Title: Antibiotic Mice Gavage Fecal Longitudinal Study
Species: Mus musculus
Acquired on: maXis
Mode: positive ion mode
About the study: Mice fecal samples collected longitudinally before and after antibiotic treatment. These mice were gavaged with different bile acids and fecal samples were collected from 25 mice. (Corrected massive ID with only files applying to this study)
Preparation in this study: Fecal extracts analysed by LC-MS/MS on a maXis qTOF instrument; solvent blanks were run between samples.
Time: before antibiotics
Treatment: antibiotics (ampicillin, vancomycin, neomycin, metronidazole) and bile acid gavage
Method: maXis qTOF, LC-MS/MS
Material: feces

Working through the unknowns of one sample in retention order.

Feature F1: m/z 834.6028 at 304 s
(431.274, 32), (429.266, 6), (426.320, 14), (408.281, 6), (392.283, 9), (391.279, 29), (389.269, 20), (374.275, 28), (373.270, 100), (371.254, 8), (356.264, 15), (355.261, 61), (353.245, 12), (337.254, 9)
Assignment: Tentatively Muricholic acid, CC(CCC(=O)O)C1CCC2C3C(O)C(O)C4CC(O)CCC4(C)C3CCC12C (C24H40O5, [2M+NH4]+). Another ion of the same compound would help confirm this. Estimated probability 0.68.
Fragment ions: m/z 337.254 C24H33O+ | m/z 353.245 C24H33O2+ | m/z 355.261 C24H35O2+ | m/z 371.254 C24H35O3+ | m/z 373.270 C24H37O3+ | m/z 389.269 C24H37O4+ | m/z 426.320 C24H44NO5+ | m/z 431.274 C33H35+

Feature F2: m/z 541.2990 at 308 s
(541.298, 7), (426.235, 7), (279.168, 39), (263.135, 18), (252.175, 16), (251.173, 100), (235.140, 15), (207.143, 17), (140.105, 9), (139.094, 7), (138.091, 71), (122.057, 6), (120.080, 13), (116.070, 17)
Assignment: C29H41N4O6+; most likely C29H40N4O6 as [M+H]+. No structure assigned. Estimated probability 0.71.
Fragment ions: m/z 116.070 C5H10NO2+ | m/z 120.080 C8H10N+ | m/z 138.091 C8H12NO+ | m/z 207.143 C7H19N4O3+ | m/z 235.140 C8H19N4O4+ | m/z 263.135 C9H19N4O5+ | m/z 426.235 C24H32N3O4+ | m/z 541.298 precursor

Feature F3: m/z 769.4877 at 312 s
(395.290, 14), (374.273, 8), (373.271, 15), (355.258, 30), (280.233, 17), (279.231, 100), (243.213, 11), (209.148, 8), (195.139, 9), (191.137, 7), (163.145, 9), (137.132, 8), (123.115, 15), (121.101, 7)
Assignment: Fragments with one fitting formula: 137.132 C10H17+.

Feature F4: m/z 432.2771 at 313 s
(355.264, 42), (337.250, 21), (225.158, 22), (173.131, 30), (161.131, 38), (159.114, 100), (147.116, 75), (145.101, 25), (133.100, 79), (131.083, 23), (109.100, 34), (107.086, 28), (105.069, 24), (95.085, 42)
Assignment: Fragments with one fitting formula: 107.086 C8H11+.

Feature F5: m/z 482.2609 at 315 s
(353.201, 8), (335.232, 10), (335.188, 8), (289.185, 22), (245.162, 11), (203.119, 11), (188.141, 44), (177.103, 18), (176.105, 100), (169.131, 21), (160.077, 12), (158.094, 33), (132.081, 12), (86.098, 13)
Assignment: Fragments with one fitting formula: 132.081 C9H10N+, 86.098 C5H12N+.

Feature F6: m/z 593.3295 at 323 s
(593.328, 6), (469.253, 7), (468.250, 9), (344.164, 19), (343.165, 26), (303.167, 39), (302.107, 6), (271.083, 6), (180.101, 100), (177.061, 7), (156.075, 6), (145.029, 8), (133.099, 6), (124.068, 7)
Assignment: C33H45N4O6+; most likely C33H44N4O6 as [M+H]+. No structure assigned. Class: Tetrapyrroles and derivatives. Estimated probability 0.89.
Structure candidates for C33H44N4O6 [M+H]+, most likely first: 0.47 Urobilinogen, CCC1=C(C)C(Cc2[nH]c(Cc3[nH]c(CC4NC(=O)C(C)=C4CC)c(C)c3CCC(=O)O)c(CCC(=O)O)c2C)NC1=O | 0.05 CCC1=C(C)C(Cc2[nH]c(Cc3[nH]c(C=C4NC(=O)C(C)C4CC)c(C)c3CCC(=O)O)c(CCC(=O)O)c2C)NC1=O | 0.04 CCC1=C(C)C(Cc2[nH]c(Cc3[nH]c(CC4NC(=O)C(CC)=C4C)c(C)c3CCC(=O)O)c(CCC(=O)O)c2C)NC1=O | 0.44 something else
Fragment ions: m/z 145.029 C9H5O2+ | m/z 177.061 C4H9N4O4+ | m/z 180.101 C10H14NO2+ | m/z 271.083 C13H11N4O3+ | m/z 344.164 C23H22NO2+ | m/z 469.253 C28H37O6+ | m/z 593.328 precursor

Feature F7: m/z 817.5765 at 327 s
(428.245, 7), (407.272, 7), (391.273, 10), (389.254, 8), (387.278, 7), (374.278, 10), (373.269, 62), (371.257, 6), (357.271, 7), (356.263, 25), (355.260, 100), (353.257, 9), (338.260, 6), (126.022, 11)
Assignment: Ion formula C48H81O10+; adduct and structure open. Some main peaks are unassigned, so the spectrum may be mixed.

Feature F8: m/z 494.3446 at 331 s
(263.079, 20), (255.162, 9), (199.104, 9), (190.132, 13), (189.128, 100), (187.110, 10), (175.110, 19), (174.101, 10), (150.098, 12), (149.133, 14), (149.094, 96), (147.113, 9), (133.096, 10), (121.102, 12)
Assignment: Ion formula probably C28H48NO6+. This scan alone may not settle the call.

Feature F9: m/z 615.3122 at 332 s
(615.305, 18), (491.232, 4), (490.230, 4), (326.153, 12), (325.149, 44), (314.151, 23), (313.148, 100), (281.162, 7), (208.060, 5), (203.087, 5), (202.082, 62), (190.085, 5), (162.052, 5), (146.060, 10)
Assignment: [M+Na]+ of C33H44N4O6, probably Urobilinogen, CCC1=C(C)C(Cc2[nH]c(Cc3[nH]c(CC4NC(=O)C(C)=C4CC)c(C)c3CCC(=O)O)c(CCC(=O)O)c2C)NC1=O. Estimated probability 0.71.
Structure candidates for C33H44N4O6 [M+Na]+, most likely first: 0.71 Urobilinogen, CCC1=C(C)C(Cc2[nH]c(Cc3[nH]c(CC4NC(=O)C(C)=C4CC)c(C)c3CCC(=O)O)c(CCC(=O)O)c2C)NC1=O | 0.08 CCC1=C(C)C(Cc2[nH]c(Cc3[nH]c(CC4NC(=O)C(CC)=C4C)c(C)c3CCC(=O)O)c(CCC(=O)O)c2C)NC1=O | 0.21 something else
Fragment ions: m/z 146.060 C9H8NO+ | m/z 208.060 C10H10NO4+

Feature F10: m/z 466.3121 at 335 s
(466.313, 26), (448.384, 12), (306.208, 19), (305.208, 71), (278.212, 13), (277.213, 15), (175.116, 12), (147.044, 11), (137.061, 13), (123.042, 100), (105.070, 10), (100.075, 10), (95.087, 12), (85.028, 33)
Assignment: Ion formula probably C26H44NO6+. Estimated probability 0.71.
Fragment ions: m/z 85.028 C4H5O2+ | m/z 95.087 C7H11+ | m/z 100.075 C5H10NO+ | m/z 105.070 C8H9+ | m/z 123.042 C7H7O2+ | m/z 137.061 C8H9O2+ | m/z 147.044 C9H7O2+ | m/z 277.213 C18H29O2+ | m/z 278.212 C17H28NO2+ | m/z 305.208 C19H29O3+ | m/z 306.208 C18H28NO3+ | m/z 466.313 precursor

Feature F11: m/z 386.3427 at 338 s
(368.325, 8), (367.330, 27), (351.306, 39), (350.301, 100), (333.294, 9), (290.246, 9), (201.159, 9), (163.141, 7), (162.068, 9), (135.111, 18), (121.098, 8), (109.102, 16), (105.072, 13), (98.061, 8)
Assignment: Fragments with one fitting formula: 135.111 C5H15N2O2+, 109.102 C8H13+, 98.061 C5H8NO+. Ranked ion formulas (unconfirmed): C23H48NOS+ (score 0.12, explains 52%).

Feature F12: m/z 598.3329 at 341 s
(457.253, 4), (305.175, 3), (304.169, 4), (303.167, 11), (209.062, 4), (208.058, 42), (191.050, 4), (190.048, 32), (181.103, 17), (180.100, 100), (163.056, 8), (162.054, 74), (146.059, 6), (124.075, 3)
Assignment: Ranked ion formulas (unconfirmed): C27H53NO11P+ (score 0.14, explains 97%).

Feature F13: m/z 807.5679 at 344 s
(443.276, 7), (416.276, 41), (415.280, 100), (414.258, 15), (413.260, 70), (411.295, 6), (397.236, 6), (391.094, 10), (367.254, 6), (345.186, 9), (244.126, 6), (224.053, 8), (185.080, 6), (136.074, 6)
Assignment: Ion formula probably C48H80NaO8+. This scan alone may not settle the call. Estimated probability 0.88.
Fragment ions: m/z 185.080 C9H13O4+ | m/z 411.295 C20H43O8+

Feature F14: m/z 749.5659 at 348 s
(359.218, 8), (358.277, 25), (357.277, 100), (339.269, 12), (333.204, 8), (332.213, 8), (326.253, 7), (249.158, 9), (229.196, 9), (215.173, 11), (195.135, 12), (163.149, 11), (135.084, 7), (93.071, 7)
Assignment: Ion formula probably C48H77O6+. Another ion of the same compound would help confirm this. Estimated probability 0.88.
Fragment ions: m/z 93.071 C7H9+ | m/z 163.149 C12H19+ | m/z 229.196 C17H25+ | m/z 333.204 C20H29O4+ | m/z 339.269 C24H35O+ | m/z 357.277 C24H37O2+ | m/z 359.218 C22H31O4+

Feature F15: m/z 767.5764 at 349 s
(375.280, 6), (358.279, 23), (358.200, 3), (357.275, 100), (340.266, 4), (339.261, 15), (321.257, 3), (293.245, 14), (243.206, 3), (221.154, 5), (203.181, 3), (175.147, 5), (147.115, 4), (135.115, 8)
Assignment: Tentatively CC(CCC(=O)OC1CCC2(C)C(CCC3C2CC(O)C2(C)C(C(C)CCC(=O)O)CCC32)C1)C1CCC2C3CCC4CC(O)CCC4(C)C3CC(O)C12C or a related isomer (C48H78O7, [M+H]+). Estimated probability 0.52.
Structure candidates for C48H78O7 [M+H]+, most likely first: 0.12 CC(CCC(=O)OC1CCC2(C)C(C1)CC(O)C1C2CCC2(C)C(C(C)CCC(=O)O)CCC12)C1CCC2C3C(O)CC4CC(O)CCC4(C)C3CCC12C | 0.08 CC(CCC(=O)OC1CCC2(C)C(CCC3C2CC(O)C2(C)C(C(C)CCC(=O)O)CCC32)C1)C1CCC2C3CCC4CC(O)CCC4(C)C3CC(O)C12C | 0.03 CC(CCC(=O)O)C1CCC2C3C(O)CC4CC(OC(=O)CCC(C)C5CCC6C7CCC8CC(O)CCC8(C)C7CC(O)C56C)CCC4(C)C3CCC12C | 0.03 CC(CCC(=O)OC1CCC2(C)C(C1)CC(O)C1C2CCC2(C)C(C(C)CCC(=O)O)CCC12)C1CCC2C3CC(O)C4CC(O)CCC4(C)C3CCC12C | 0.03 CC(CCC(=O)OC1CC2CC(O)CCC2(C)C2CCC3(C)C(C(C)CCC(=O)O)CCC3C12)C1CCC2C3C(O)CC4CC(O)CCC4(C)C3CCC12C | 0.71 something else
Fragment ions: m/z 135.115 C10H15+ | m/z 175.147 C13H19+ | m/z 221.154 C14H21O2+ | m/z 293.245 C19H33O2+ | m/z 357.275 C24H37O2+

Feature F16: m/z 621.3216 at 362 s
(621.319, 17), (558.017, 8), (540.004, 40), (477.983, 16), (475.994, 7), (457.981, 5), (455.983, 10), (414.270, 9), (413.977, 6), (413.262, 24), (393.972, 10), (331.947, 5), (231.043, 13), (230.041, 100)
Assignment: Ion formula probably C31H50NaO11+. Estimated probability 0.57.
Fragment ions: m/z 413.262 C24H38NaO4+ | m/z 621.319 precursor

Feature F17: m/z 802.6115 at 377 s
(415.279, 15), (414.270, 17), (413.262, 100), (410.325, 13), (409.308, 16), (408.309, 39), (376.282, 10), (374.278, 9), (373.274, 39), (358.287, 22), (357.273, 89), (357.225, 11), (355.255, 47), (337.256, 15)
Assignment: Ion formula probably C48H84NO8+. Another ion of the same compound would help confirm this. Some main peaks are unassigned, so the spectrum may be mixed.

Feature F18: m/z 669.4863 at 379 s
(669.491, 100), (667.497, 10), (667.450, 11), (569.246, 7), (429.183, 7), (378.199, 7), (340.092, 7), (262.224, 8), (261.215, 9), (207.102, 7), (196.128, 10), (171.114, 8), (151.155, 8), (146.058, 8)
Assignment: Ion formula probably C36H70NaO9+. Another ion of the same compound would help confirm this.

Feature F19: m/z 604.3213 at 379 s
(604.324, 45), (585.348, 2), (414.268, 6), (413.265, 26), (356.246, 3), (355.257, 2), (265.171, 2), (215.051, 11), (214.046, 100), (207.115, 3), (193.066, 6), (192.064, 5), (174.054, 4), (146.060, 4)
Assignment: Ion formula probably C34H47NNaO7+. Estimated probability 0.64.
Structure candidates for C34H47NO7 [M+Na]+, most likely first: 0.23 CC(CCC(=O)O)C1CCC2C3C(O)CC4CC(OC(=O)CC5C(=O)Nc6ccccc65)CCC4(C)C3CC(O)C12C (in silico) | 0.77 something else
Fragment ions: m/z 193.066 C14H9O+ | m/z 214.046 C10H9NNaO3+ | m/z 604.324 precursor

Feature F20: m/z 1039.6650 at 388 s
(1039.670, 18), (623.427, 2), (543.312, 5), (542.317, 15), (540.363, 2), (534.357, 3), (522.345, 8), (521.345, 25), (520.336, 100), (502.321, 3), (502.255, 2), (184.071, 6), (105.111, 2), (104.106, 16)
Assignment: Ion formula probably C52H101N2O14P2+. This scan alone may not settle the call. Some main peaks are unassigned, so the spectrum may be mixed.

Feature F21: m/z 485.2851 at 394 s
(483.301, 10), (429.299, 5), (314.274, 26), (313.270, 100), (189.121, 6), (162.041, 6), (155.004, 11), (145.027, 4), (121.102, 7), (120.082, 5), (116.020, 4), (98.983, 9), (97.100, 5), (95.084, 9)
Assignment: Ion formula probably C22H46O9P+.

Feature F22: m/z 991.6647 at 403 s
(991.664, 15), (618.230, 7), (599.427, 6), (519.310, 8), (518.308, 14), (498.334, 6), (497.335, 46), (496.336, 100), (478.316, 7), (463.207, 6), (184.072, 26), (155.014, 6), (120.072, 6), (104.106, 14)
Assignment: Ion formula C48H101N2O14P2+; adduct and structure open. This scan alone may not settle the call. Estimated probability 0.95.
Fragment ions: m/z 104.106 C5H14NO+ | m/z 184.072 C5H15NO4P+ | m/z 991.664 precursor

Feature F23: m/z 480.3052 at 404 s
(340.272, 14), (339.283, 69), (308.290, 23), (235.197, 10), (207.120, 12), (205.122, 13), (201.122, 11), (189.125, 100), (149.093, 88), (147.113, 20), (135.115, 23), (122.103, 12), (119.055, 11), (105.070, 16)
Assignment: Ion formula C23H47NO7P+; adduct and structure open. This scan alone may not settle the call.

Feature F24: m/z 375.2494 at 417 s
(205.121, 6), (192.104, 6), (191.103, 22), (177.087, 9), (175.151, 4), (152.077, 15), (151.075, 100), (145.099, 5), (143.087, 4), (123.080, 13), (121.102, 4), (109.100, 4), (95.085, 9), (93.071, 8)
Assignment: Tentatively CC(=CCCC1(C)CCc2cc(O)c(C)c(C)c2O1)CCCC(C)C(=O)O (C23H34O4, [M+H]+). Estimated probability 0.57.
Structure candidates for C23H34O4 [M+H]+, most likely first: 0.57 CC(=CCCC1(C)CCc2cc(O)c(C)c(C)c2O1)CCCC(C)C(=O)O | 0.43 something else
Fragment ions: m/z 93.071 C7H9+ | m/z 95.085 C7H11+ | m/z 123.080 C8H11O+ | m/z 151.075 C9H11O2+ | m/z 205.121 C13H17O2+

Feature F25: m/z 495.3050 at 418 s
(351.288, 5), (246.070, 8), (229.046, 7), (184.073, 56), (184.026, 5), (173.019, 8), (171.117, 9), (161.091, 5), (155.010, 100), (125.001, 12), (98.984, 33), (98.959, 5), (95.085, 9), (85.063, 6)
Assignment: Fragments with one fitting formula: 171.117 C13H15+, 161.091 C6H13N2O3+.

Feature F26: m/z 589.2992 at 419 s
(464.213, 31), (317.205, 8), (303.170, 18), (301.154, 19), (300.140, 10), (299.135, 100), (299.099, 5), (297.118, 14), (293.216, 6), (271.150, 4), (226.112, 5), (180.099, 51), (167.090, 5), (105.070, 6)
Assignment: Tentatively C=CC1=C(C)C(Cc2[nH]c(Cc3[nH]c(C=C4NC(=O)C(C)=C4CC)c(C)c3CCC(=O)O)c(CCC(=O)O)c2C)NC1=O or a related isomer (C33H40N4O6, [M+H]+). Estimated probability 0.51.
Fragment ions: m/z 105.070 C8H9+ | m/z 167.090 C6H15O5+ | m/z 180.099 C5H14N3O4+ | m/z 271.150 C21H19+ | m/z 293.216 C12H29N4O4+ | m/z 297.118 C12H17N4O5+ | m/z 299.099 C11H15N4O6+ | m/z 299.135 C12H19N4O5+ | m/z 301.154 C17H21N2O3+ | m/z 303.170 C17H23N2O3+ | m/z 317.205 C15H29N2O5+ | m/z 464.213 C26H30N3O5+

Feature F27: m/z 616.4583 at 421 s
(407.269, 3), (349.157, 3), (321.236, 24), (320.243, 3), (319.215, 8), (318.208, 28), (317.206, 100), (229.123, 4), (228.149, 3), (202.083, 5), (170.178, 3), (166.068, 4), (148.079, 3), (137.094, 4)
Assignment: Ion formula probably C36H64NaO6+.

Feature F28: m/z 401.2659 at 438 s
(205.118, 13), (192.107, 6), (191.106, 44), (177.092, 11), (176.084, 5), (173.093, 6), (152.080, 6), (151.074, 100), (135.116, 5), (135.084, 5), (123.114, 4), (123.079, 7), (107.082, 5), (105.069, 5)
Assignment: Tentatively 11'-carboxy-gamma-tocotrienol, CC(=CCCC1(C)CCc2cc(O)c(C)c(C)c2O1)CCC=C(C)CCC(=O)O (C25H36O4, [M+H]+). Estimated probability 0.55.
Structure candidates for C25H36O4 [M+H]+, most likely first: 0.55 11'-carboxy-gamma-tocotrienol, CC(=CCCC1(C)CCc2cc(O)c(C)c(C)c2O1)CCC=C(C)CCC(=O)O | 0.45 something else
Fragment ions: m/z 105.069 C8H9+ | m/z 123.079 C8H11O+ | m/z 135.116 C10H15+ | m/z 151.074 C9H11O2+ | m/z 177.092 C11H13O2+ | m/z 191.106 C12H15O2+

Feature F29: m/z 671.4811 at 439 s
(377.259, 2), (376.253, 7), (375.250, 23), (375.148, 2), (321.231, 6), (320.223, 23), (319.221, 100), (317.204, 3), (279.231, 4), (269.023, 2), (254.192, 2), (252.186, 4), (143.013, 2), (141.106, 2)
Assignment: Ion formula probably C39H68NaO7+.
Fragment ions: m/z 319.221 C18H32NaO3+
